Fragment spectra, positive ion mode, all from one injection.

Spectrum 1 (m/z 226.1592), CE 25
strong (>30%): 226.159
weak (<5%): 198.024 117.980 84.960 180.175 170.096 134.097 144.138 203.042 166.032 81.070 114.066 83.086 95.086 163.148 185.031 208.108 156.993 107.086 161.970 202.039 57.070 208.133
Ion formula C16H20N+; adduct and structure open.

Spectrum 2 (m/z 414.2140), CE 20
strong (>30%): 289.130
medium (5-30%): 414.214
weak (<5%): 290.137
Ion C21H28N5O4+, likely [M+H]+ of C21H27N5O4; structure open. Estimated probability 0.85.
Assigned peaks: 414.214: C21H28N5O4+ precursor; 289.130: C14H17N4O3+

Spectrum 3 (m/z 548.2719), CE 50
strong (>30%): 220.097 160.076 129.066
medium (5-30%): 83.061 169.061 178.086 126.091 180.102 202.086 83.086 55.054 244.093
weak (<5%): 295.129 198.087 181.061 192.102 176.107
Low-mass fragments fit 169.061 C7H9N2O3+, 160.076 C10H10NO+, 129.066 C5H9N2O2+, 126.091 C7H12NO+, 83.086 C6H11+, 83.061 C4H7N2+, 55.054 C4H7+. Candidate ion formulas, none certain: C26H38N5O8+ 0.29. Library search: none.

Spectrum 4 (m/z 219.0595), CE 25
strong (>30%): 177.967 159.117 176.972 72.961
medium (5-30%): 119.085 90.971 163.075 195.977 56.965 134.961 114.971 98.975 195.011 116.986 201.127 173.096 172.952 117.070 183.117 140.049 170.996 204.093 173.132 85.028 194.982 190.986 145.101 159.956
Low-mass fragments fit 119.085 C9H11+, 117.070 C9H9+, 85.028 C4H5O2+. No formula scored well. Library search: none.

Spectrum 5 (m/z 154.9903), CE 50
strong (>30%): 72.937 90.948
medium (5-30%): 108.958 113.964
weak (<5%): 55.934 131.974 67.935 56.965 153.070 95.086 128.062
Reads as inorganic or metal-containing ion. Estimated probability 0.80.

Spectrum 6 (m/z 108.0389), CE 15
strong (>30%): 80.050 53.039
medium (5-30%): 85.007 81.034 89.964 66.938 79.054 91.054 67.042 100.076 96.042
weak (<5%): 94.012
No formula scored well. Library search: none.

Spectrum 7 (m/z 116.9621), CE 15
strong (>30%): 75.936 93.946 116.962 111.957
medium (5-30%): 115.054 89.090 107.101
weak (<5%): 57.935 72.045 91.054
Reads as inorganic or metal-containing ion. Estimated probability 0.80.

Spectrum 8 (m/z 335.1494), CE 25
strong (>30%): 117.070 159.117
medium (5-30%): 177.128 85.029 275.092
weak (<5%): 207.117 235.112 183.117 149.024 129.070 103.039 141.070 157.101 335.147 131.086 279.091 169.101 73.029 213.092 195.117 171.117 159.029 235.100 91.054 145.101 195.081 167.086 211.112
Ion formula probably C18H23O6+. Estimated probability 0.51.
Assigned peaks: 335.147: C18H23O6+ precursor; 275.092: C15H15O5+; 235.112: C17H15O+; 207.117: C16H15+; 183.117: C14H15+; 177.128: C12H17O+; 159.117: C12H15+; 149.024: C8H5O3+; 129.070: C10H9+; 117.070: C9H9+; 103.039: C4H7O3+; 85.029: C4H5O2+

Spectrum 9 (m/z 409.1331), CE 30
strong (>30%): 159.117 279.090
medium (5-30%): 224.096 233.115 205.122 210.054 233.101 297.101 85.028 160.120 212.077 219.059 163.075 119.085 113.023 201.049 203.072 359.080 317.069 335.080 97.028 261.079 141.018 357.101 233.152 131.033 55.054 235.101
Precursor loses C6H8O6 to 233.101, C12H20O10 to 85.028. Low-mass fragments fit 85.028 C4H5O2+, 55.054 C4H7+. No formula scored well. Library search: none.

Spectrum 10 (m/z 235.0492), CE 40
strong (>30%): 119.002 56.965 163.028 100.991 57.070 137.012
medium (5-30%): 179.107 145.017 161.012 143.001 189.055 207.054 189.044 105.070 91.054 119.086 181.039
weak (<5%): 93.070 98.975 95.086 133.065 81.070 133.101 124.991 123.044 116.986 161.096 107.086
Likely calcium adduct ion: CaC7H15O6+. Estimated probability 0.70.

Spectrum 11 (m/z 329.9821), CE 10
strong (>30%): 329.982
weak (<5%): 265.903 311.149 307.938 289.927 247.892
Reads as inorganic or metal-containing ion. Estimated probability 0.65.

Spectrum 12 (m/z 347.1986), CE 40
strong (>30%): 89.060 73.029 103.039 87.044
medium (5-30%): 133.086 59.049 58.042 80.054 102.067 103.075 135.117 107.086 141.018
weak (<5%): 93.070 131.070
Low-mass fragments fit 141.018 C6H5O4+, 135.117 C10H15+, 133.086 C6H13O3+, 107.086 C8H11+, 103.075 C5H11O2+, 103.039 C4H7O3+, 89.060 C4H9O2+, 87.044 C4H7O2+, 73.029 C3H5O2+, 59.049 C3H7O+. Candidate ion formulas, none certain: C17H32O5P+ 0.37. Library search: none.

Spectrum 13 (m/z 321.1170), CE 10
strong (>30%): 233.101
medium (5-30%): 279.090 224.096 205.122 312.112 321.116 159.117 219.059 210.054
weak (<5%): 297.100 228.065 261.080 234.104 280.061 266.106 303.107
Low-mass fragments fit 159.117 C12H15+. No formula scored well. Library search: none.

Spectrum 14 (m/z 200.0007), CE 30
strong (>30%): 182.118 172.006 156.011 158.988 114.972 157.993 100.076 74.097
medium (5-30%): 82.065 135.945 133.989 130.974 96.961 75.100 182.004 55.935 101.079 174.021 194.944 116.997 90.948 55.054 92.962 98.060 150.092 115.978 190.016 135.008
Precursor loses CO to 172.006, CO2 to 156.011. No formula scored well. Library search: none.

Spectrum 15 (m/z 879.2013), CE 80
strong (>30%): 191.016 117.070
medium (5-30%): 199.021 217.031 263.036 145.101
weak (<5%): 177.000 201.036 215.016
Low-mass fragments fit 145.101 C11H13+, 117.070 C9H9+. No formula scored well. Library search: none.

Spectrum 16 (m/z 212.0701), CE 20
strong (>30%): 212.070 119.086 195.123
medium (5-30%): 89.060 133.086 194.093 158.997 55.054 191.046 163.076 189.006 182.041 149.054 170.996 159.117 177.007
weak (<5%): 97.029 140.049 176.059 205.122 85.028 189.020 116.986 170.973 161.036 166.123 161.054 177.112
Low-mass fragments fit 133.086 C6H13O3+, 119.086 C9H11+, 97.029 C5H5O2+, 89.060 C4H9O2+, 85.028 C4H5O2+, 55.054 C4H7+. No formula scored well. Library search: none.

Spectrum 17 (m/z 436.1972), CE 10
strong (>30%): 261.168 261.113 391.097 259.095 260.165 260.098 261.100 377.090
Ion formula probably C22H30NO8+. A better scan would help confirm this.

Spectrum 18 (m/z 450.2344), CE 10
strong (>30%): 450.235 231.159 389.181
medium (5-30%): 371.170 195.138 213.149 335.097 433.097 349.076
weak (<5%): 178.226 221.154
Candidate ion formulas, none certain: C20H36NO10+ 0.77. Assuming C20H36NO10+: peaks explained: 389.181 C18H29O9+, 371.170 C18H27O8+, 335.097 C13H19O10+, 231.159 C12H23O4+, 213.149 C12H21O3+, 195.138 C12H19O2+. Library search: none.

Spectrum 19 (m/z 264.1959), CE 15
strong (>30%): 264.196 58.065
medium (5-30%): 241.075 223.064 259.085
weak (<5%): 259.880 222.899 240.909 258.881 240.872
[M+H]+ of C16H25NO2; a weak lead is Tramadol, COc1cccc(C2(O)CCCCC2CN(C)C)c1 or something close to it. Estimated probability 0.62.
Assigned peaks: 264.196: C16H26NO2+ precursor; 58.065: C3H8N+
Candidates for C16H25NO2 [M+H]+, with the chance of each: Tramadol, COc1cccc(C2(O)CCCCC2CN(C)C)c1, p=0.45; Desvenlafaxine, CN(C)CC(c1ccc(O)cc1)C1(O)CCCCC1, p=0.15; CC1CCCC(CN(C)C)C1(O)c1cccc(O)c1, p=0.05; CC1CCC(CN(C)C)C(O)(c2cccc(O)c2)C1, p=0.03; something else, p=0.32

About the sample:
Organism listed for the study: Homo sapiens
Data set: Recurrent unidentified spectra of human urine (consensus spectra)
